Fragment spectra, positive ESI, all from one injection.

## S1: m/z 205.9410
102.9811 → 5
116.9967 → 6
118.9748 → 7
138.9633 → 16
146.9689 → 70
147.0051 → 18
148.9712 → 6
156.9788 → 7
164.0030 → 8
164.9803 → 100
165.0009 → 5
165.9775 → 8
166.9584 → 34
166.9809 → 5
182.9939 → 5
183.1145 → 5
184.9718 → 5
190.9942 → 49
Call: Reads as inorganic or metal-containing ion. Confidence 0.80. Eluted at 1.4 min.

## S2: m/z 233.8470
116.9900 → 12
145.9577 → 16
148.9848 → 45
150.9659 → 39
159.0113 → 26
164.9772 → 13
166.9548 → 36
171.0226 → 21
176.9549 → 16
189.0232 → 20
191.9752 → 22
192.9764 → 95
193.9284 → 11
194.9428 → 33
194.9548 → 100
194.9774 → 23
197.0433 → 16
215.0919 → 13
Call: Reads as inorganic or metal-containing ion. Confidence 0.65. Eluted at 1.5 min.

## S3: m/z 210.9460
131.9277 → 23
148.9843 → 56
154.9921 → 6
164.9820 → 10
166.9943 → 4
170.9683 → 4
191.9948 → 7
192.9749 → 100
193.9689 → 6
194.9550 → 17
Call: Reads as inorganic or metal-containing ion. A better scan would help confirm this. Confidence 0.78. Eluted at 1.4 min.

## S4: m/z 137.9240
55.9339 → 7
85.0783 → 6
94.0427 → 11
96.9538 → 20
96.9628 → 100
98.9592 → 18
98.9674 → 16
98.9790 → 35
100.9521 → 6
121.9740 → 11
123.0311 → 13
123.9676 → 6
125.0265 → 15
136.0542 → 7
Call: Reads as inorganic or metal-containing ion. Confidence 0.65. Eluted at 1.5 min.

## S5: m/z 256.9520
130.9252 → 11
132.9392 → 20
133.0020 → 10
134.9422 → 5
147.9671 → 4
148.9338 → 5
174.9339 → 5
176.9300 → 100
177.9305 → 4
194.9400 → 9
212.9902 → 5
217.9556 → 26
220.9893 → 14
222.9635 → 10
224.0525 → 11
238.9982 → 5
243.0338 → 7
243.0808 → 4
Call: Reads as inorganic or metal-containing ion. Confidence 0.65. Eluted at 1.4 min.

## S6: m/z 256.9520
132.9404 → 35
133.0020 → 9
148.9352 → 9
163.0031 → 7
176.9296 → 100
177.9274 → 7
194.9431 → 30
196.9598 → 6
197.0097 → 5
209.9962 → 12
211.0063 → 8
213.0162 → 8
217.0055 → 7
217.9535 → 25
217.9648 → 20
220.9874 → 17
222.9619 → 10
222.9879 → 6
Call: Reads as inorganic or metal-containing ion. Confidence 0.65. Eluted at 1.4 min.

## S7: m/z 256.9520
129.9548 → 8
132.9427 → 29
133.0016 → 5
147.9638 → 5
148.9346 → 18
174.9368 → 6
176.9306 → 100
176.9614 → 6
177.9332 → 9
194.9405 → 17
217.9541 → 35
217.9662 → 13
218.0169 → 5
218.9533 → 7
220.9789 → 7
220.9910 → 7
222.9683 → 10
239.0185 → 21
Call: Reads as inorganic or metal-containing ion. Confidence 0.65. Eluted at 1.4 min.

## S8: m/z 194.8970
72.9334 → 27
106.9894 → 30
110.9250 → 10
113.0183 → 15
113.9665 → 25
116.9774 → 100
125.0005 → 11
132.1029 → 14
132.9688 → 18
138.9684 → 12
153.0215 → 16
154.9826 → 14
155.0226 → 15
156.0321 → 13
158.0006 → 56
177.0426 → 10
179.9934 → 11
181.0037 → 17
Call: No formula scored well. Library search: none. Eluted at 1.5 min.

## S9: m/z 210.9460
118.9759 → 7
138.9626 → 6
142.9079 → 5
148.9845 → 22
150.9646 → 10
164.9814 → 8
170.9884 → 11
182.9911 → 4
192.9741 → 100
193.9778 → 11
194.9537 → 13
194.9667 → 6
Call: Reads as inorganic or metal-containing ion. Confidence 0.80. Eluted at 1.4 min.

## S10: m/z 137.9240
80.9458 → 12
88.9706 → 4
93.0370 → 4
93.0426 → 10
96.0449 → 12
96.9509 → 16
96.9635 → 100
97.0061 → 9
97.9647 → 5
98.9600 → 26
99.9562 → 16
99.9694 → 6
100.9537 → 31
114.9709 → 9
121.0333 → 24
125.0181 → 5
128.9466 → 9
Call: Reads as inorganic or metal-containing ion. Confidence 0.65. Eluted at 1.5 min.

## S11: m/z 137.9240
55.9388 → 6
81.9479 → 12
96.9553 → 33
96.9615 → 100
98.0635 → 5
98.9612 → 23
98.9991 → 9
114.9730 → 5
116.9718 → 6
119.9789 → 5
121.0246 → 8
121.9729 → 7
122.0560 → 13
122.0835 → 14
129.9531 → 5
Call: Reads as inorganic or metal-containing ion. Confidence 0.65. Eluted at 1.5 min.

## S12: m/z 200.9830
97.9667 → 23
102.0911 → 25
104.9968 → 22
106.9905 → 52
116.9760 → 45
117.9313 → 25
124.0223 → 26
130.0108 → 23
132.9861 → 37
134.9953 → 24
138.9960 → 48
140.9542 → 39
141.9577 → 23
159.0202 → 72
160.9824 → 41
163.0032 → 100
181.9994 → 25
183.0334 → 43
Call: No formula scored well. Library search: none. Eluted at 1.6 min.

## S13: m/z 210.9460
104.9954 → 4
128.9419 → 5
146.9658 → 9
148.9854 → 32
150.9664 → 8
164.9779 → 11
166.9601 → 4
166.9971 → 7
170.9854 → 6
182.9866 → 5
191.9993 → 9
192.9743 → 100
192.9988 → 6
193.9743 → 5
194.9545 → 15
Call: Reads as inorganic or metal-containing ion. Confidence 0.80. Eluted at 1.4 min.

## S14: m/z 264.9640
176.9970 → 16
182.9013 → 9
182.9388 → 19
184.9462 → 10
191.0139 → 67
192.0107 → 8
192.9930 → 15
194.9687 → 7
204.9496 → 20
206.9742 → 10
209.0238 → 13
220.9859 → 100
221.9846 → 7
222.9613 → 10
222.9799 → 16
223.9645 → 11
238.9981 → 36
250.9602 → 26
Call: Reads as inorganic or metal-containing ion. Confidence 0.80. Eluted at 1.4 min.

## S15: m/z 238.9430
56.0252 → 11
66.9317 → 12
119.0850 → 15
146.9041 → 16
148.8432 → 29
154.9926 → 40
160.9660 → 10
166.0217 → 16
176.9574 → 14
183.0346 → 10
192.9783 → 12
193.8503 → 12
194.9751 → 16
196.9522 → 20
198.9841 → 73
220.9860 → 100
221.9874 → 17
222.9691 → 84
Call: Reads as inorganic or metal-containing ion. Confidence 0.65. Eluted at 1.4 min.

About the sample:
Species: Lecanicillium psalliotae
MS platform: Xevo TQ MS
Sample metadata: strain: H35; medium: oats
Study: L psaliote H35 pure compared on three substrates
